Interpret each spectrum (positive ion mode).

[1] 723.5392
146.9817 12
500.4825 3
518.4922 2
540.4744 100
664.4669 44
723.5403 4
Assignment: Tentatively the lipid SM 34:2;O2 (C39H77N2O6P, [M+Na]+). Confidence 0.55. RT = 987 s

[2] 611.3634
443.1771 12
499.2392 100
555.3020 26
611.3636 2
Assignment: Ion formula probably C40H52O3P+. Likely class: Benzene and substituted derivatives. Confidence 0.66. RT = 981 s.
Ranked candidates for C40H51O3P [M+H]+: CC(C)(C)c1ccc(OP(Oc2ccc(-c3ccccc3)cc2)Oc2ccc(C(C)(C)C)cc2C(C)(C)C)c(C(C)(C)C)c1 (in silico): 0.10 | something else: 0.90

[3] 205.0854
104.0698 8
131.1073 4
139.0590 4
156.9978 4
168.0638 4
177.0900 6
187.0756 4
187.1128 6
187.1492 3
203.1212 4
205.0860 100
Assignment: Ion formula probably C12H13O3+. RT = 942 s

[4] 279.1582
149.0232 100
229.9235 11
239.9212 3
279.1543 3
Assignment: Ion C16H23O4+, likely [M+H]+ of C16H22O4; structure open. Likely class: Benzene and substituted derivatives. Confidence 0.92. RT = 1014 s.
Ranked candidates for C16H22O4 [M+H]+: Dibutyl phthalate, CCCCOC(=O)c1ccccc1C(=O)OCCCC: 0.30 | Diisobutyl phthalate, CC(C)COC(=O)c1ccccc1C(=O)OCC(C)C: 0.08 | MEHP, CCCCC(CC)COC(=O)c1ccccc1C(=O)O: 0.05 | Octyl hydrogen phthalate, CCCCCCCCOC(=O)c1ccccc1C(=O)O: 0.05 | something else: 0.52

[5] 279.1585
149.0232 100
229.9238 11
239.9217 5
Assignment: Ion C16H23O4+, likely [M+H]+ of C16H22O4; structure open. Likely class: Benzene and substituted derivatives. Confidence 0.92. RT = 971 s.
Ranked candidates for C16H22O4 [M+H]+: Dibutyl phthalate, CCCCOC(=O)c1ccccc1C(=O)OCCCC: 0.30 | Diisobutyl phthalate, CC(C)COC(=O)c1ccccc1C(=O)OCC(C)C: 0.08 | MEHP, CCCCC(CC)COC(=O)c1ccccc1C(=O)O: 0.05 | Octyl hydrogen phthalate, CCCCCCCCOC(=O)c1ccccc1C(=O)O: 0.05 | something else: 0.52

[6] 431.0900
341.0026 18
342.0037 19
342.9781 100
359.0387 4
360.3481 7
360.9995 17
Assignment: Likely inorganic or metal-containing ion. A better scan would help confirm this. Confidence 0.78. RT = 971 s

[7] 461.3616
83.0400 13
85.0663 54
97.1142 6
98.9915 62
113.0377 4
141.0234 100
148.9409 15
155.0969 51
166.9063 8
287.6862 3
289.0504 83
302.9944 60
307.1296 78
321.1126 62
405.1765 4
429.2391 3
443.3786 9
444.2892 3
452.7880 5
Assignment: Composition C29H49O4+; not identified further. A better scan would help confirm this. Some main peaks are unassigned, so the spectrum may be mixed. RT = 956 s

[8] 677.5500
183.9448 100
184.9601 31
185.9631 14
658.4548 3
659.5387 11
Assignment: Likely inorganic or metal-containing ion. Confidence 0.65. RT = 953 s

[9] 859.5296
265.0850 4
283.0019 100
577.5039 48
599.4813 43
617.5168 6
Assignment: Tentatively the lipid PI 36:4 (C45H79O13P, [M+H]+). A better scan would help confirm this. Confidence 0.67. RT = 1008 s

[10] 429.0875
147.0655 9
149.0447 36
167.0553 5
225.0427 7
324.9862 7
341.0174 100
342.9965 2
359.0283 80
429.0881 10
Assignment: Likely siloxane background ion. Confidence 0.95. RT = 969 s

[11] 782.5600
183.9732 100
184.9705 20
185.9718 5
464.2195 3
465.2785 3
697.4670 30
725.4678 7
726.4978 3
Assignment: Ion formula probably C44H79NO8P+. What was isolated is the M+2 isotope of that ion. RT = 964 s

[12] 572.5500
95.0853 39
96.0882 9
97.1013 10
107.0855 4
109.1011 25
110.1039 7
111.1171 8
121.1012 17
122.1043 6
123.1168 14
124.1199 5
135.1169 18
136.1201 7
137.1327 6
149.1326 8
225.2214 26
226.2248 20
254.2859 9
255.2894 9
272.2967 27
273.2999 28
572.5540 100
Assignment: Fragments with one fitting formula: 135.1169 C10H15+, 109.1011 C8H13+, 95.0853 C7H11+. RT = 964 s

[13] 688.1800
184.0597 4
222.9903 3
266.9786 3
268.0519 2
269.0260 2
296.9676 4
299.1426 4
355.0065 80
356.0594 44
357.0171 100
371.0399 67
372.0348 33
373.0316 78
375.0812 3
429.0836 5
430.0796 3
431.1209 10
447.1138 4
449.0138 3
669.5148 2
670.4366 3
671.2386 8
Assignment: Likely siloxane background ion. A better scan would help confirm this. Confidence 0.93. RT = 956 s

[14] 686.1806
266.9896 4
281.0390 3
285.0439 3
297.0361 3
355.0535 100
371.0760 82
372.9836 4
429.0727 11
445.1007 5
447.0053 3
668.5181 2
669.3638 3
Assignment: Likely siloxane background ion. A better scan would help confirm this. Confidence 0.93. RT = 955 s

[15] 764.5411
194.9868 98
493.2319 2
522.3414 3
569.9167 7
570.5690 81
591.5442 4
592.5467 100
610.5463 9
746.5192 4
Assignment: Ion formula probably C40H79NO10P+. A better scan would help confirm this. RT = 964 s

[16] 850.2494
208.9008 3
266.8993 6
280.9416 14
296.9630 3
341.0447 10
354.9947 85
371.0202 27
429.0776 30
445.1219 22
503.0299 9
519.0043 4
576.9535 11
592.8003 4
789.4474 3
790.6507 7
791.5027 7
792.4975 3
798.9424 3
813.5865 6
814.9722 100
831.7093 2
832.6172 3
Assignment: Likely siloxane background ion. A better scan would help confirm this. Confidence 0.93. RT = 939 s

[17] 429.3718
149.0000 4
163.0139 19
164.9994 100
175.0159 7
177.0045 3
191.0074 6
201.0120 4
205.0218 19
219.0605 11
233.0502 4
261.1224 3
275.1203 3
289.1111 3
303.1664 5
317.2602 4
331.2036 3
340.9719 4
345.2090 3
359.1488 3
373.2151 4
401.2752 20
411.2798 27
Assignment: Composition C29H49O2+; not identified further. A better scan would help confirm this. Some main peaks are unassigned, so the spectrum may be mixed. RT = 944 s

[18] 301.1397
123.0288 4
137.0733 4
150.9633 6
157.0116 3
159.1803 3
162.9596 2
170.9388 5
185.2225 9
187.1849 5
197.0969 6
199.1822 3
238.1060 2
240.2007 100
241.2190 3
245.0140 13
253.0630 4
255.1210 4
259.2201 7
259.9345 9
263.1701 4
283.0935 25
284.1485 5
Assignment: Composition C16H22NaO4+; not identified further. Another ion of the same compound would help confirm this. Some main peaks are unassigned, so the spectrum may be mixed. RT = 1010 s

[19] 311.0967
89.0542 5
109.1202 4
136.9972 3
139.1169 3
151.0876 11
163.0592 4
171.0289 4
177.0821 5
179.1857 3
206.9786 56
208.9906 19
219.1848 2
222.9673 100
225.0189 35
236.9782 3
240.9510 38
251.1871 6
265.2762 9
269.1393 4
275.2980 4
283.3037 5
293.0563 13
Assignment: Likely siloxane background ion. A better scan would help confirm this. Confidence 0.93. RT = 990 s

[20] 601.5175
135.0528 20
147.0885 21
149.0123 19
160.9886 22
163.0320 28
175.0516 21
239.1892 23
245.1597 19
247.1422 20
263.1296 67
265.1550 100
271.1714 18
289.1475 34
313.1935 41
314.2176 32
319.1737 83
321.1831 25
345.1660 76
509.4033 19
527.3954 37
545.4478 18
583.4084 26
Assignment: Ion formula probably C39H69O4+. A better scan would help confirm this. Some main peaks are unassigned, so the spectrum may be mixed. RT = 941 s

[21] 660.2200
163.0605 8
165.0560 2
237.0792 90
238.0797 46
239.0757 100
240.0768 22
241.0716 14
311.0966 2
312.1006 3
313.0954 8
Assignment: Tentative formulas, best first: C31H38N3O11S+ (98% of fragment height). RT = 994 s

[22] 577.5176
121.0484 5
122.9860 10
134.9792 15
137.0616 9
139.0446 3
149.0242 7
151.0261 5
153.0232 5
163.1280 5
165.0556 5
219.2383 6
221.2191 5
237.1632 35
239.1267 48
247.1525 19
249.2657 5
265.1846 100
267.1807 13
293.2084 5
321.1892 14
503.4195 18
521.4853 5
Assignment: Composition C37H69O4+; not identified further. A better scan would help confirm this. Some main peaks are unassigned, so the spectrum may be mixed. RT = 1009 s

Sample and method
Source: Homo sapiens
Instrument: LTQ Velos ETD
Study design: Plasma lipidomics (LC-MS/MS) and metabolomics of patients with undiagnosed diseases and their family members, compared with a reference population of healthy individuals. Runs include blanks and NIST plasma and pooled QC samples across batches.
Method: LC-MS/MS lipidomics, positive mode
Clinical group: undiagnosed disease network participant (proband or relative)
Material: blood plasma
Dataset: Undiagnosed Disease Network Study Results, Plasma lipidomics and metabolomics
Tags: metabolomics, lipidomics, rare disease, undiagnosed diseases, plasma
